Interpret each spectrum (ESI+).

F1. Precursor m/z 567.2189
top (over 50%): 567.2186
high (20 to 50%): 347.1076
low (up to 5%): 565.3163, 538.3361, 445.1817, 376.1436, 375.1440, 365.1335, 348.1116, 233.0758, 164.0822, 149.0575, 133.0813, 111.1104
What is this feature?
C29H36NaO10+; most likely C29H36O10 as [M+Na]+. No structure assigned. Eluted at 7.2 min.
Peaks: 149.0575 C7H10NaO2+; 347.1076 C16H20NaO7+; 365.1335 C20H22NaO5+; 375.1440 C20H23O7+; 445.1817 C22H30NaO8+; 567.2186 precursor

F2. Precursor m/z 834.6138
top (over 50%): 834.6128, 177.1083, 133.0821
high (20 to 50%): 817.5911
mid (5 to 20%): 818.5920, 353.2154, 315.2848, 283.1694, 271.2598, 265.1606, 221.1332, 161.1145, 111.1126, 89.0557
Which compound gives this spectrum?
Ion formula probably C41H88NO15+. This scan alone may not settle the call. Eluted at 7.3 min.

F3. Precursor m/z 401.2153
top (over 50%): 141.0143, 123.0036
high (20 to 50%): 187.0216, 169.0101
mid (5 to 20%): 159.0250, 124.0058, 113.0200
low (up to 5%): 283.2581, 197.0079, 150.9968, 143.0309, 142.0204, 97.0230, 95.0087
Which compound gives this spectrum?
C20H33O8+; most likely C20H32O8 as [M+H]+. No structure assigned. Much of the strong signal is not assigned to this ion. Eluted at 7.3 min.

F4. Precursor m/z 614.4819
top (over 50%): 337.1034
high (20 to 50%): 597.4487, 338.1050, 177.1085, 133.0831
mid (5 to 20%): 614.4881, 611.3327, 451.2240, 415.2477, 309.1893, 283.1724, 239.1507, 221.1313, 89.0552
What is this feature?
C31H68NO10+; most likely C31H64O10 as [M+NH4]+. No structure assigned. Eluted at 7.3 min.

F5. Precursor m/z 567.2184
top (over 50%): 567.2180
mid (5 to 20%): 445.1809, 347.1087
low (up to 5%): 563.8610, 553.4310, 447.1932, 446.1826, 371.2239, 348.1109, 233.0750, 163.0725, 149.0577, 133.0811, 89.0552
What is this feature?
C29H36NaO10+; most likely C29H36O10 as [M+Na]+. No structure assigned. Eluted at 7.3 min.
Peaks: 149.0577 C7H10NaO2+; 163.0725 C8H12NaO2+; 347.1087 C16H20NaO7+; 445.1809 C22H30NaO8+; 567.2180 precursor

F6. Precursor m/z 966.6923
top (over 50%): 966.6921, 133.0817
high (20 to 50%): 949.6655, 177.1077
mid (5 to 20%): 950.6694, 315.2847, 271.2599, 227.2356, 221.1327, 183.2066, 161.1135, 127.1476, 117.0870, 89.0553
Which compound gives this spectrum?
Losses from the precursor: NH3 to 949.6655. By mass alone: 127.1476 C9H19+. Eluted at 7.3 min.

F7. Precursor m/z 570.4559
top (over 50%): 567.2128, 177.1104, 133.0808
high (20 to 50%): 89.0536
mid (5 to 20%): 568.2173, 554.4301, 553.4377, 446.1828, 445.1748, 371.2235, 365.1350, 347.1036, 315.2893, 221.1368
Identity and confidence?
Ion formula probably C29H64NO9+. Much of the strong signal is not assigned to this ion. Eluted at 7.4 min.

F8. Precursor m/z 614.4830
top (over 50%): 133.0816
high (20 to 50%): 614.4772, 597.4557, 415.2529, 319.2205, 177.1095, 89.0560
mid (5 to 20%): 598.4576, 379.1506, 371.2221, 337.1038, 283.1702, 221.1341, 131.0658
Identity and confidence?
Composition C31H68NO10+; not identified further. This scan alone may not settle the call. Much of the strong signal is not assigned to this ion. Eluted at 7.4 min.

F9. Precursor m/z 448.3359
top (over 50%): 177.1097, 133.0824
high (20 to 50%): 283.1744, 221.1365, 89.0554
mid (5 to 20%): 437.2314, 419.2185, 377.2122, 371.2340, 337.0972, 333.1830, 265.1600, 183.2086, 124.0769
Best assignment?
Ion formula probably C25H47NNaO4+. Another ion of the same compound would help confirm this. Much of the strong signal is not assigned to this ion. Eluted at 7.4 min.

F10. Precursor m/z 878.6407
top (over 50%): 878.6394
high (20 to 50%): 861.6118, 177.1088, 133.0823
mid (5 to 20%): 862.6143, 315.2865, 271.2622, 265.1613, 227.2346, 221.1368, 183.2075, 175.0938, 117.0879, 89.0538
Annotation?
Ion formula probably C43H92NO16+. This scan alone may not settle the call. Eluted at 7.4 min.

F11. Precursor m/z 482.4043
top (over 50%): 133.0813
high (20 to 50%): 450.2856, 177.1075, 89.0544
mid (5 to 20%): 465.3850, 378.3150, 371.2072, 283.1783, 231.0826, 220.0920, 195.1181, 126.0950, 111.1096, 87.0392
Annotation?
Composition C25H56NO7+; not identified further. This scan alone may not settle the call. Much of the strong signal is not assigned to this ion. Eluted at 7.4 min.

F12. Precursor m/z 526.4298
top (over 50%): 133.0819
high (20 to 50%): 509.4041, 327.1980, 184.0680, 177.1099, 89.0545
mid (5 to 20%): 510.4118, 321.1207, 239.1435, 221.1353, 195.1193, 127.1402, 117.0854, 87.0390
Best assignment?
Ion formula probably C27H60NO8+. Much of the strong signal is not assigned to this ion. Eluted at 7.4 min.

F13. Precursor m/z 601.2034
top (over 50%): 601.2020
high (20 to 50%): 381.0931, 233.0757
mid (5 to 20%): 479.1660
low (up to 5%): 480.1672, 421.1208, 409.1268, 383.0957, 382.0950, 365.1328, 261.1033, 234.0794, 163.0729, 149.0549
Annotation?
C32H34NaO10+; most likely C32H34O10 as [M+Na]+. No structure assigned. Another ion of the same compound would help confirm this. Eluted at 7.5 min.
Peaks: 163.0729 C8H12NaO2+; 365.1328 C29H17+; 381.0931 C19H18NaO7+; 409.1268 C23H21O7+; 479.1660 C25H28NaO8+; 601.2020 precursor

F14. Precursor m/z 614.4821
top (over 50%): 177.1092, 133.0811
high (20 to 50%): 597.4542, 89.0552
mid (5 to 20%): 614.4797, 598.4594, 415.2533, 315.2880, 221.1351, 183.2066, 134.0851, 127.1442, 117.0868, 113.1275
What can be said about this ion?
Ion formula probably C31H68NO10+. This scan alone may not settle the call. Much of the strong signal is not assigned to this ion. Eluted at 7.5 min.

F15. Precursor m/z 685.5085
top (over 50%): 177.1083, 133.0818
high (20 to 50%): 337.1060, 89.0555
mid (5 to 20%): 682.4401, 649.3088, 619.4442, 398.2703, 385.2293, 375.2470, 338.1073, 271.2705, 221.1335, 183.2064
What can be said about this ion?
Ion formula probably C35H73O12+. This scan alone may not settle the call. Much of the strong signal is not assigned to this ion. Eluted at 7.5 min.

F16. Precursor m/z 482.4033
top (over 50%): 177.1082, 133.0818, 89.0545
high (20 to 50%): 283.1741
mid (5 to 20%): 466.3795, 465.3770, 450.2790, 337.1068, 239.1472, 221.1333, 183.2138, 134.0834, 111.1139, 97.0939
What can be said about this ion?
Composition C25H56NO7+; not identified further. This scan alone may not settle the call. Much of the strong signal is not assigned to this ion. Eluted at 7.5 min.

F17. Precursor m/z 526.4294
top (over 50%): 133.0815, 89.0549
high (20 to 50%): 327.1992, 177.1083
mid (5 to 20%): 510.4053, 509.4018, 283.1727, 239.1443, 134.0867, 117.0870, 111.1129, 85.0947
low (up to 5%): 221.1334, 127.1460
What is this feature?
Composition C27H60NO8+; not identified further. This scan alone may not settle the call. Much of the strong signal is not assigned to this ion. Eluted at 7.6 min.

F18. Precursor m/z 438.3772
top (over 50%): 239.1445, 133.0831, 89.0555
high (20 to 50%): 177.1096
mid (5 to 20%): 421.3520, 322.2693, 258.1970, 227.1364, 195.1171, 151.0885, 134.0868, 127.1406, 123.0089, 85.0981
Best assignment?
Ion formula probably C23H52NO6+. Much of the strong signal is not assigned to this ion. Eluted at 7.6 min.

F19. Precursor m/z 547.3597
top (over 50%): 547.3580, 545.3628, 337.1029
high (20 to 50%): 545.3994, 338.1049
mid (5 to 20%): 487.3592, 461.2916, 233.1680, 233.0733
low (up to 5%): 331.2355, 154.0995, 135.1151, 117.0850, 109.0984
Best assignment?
Ion formula probably C27H56KO8+. Another ion of the same compound would help confirm this. Much of the strong signal is not assigned to this ion. Eluted at 7.7 min.

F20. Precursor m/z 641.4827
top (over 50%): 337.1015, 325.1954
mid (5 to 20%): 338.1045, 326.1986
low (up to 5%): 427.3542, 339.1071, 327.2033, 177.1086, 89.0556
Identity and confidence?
Ion formula probably C33H69O11+. This scan alone may not settle the call. Eluted at 7.7 min.

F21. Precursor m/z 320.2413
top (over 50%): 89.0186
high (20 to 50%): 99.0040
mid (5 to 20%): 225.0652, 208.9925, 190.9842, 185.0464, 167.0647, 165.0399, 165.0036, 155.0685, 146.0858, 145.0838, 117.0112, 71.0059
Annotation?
Ion formula probably C16H34NO5+. This scan alone may not settle the call. Much of the strong signal is not assigned to this ion. Eluted at 7.7 min.

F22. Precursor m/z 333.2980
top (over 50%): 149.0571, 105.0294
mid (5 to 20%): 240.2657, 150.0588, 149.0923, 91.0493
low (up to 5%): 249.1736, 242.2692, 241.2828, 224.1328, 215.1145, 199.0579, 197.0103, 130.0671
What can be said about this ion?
Ion formula probably C19H41O4+. This scan alone may not settle the call. Much of the strong signal is not assigned to this ion. Eluted at 7.8 min.

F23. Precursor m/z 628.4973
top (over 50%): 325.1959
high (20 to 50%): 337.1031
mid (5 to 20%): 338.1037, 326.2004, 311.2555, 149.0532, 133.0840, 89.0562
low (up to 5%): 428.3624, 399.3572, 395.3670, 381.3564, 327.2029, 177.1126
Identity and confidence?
Ion formula probably C32H70NO10+. Eluted at 7.9 min.

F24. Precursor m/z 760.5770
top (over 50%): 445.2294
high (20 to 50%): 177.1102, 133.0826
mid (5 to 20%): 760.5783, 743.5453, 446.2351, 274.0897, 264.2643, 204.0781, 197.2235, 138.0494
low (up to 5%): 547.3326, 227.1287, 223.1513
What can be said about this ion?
Ion formula probably C38H82NO13+. This scan alone may not settle the call. Much of the strong signal is not assigned to this ion. Eluted at 7.9 min.

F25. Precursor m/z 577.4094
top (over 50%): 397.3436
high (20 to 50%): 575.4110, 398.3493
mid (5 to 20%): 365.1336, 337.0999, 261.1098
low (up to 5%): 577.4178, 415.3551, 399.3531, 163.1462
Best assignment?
Ion formula probably C34H57O7+. This scan alone may not settle the call. Eluted at 7.9 min.
Chance of each structure for C34H56O7 [M+H]+: 11% CC1CCC2(CC3CC4C5CCC6CC(OC7OC(CO)C(O)C(O)C7O)CCC6(C)C5CCC4(C)C3C2C)OC1; 8% CC(C)C(C)CCC(C)C1CCC2C3CC=C4CC(OC5OC(CO)C(O)C(O)C5O)CCC4(C)C3C(=O)CC12C; 81% none of these
Peaks: 397.3436 C28H45O+; 415.3551 C28H47O2+

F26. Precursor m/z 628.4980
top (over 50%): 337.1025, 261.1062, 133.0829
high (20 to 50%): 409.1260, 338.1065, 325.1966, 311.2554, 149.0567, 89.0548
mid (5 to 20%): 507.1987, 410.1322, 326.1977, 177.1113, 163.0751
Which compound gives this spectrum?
Ion formula probably C32H70NO10+. This spectrum alone may not be enough to confirm it. Much of the strong signal is not assigned to this ion. Eluted at 7.9 min.

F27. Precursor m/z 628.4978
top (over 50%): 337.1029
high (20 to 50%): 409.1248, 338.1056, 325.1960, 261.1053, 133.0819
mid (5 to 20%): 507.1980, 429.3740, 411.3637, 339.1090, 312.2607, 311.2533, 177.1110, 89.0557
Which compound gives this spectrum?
Ion formula probably C32H70NO10+. This spectrum alone may not be enough to confirm it. Eluted at 8.0 min.

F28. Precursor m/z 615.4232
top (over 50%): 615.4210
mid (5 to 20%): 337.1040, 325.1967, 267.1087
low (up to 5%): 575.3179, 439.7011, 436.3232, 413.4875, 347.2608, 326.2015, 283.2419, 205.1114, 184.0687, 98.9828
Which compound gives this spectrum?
Ion formula probably C35H60NaO7+. Another ion of the same compound would help confirm this. Eluted at 8.0 min.

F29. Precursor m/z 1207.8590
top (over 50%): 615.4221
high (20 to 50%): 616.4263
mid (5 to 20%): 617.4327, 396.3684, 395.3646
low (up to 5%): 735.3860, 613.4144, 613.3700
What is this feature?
Ion formula probably C70H120NaO14+. Another ion of the same compound would help confirm this. Much of the strong signal is not assigned to this ion. Eluted at 8.1 min.

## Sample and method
Organism: Homo sapiens
Mass spectrometer: maXis
Study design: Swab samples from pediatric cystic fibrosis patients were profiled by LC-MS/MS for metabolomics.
Method: maXis LC-MS/MS
Clinical group: pediatric cystic fibrosis
Study: Pediatric CF samples
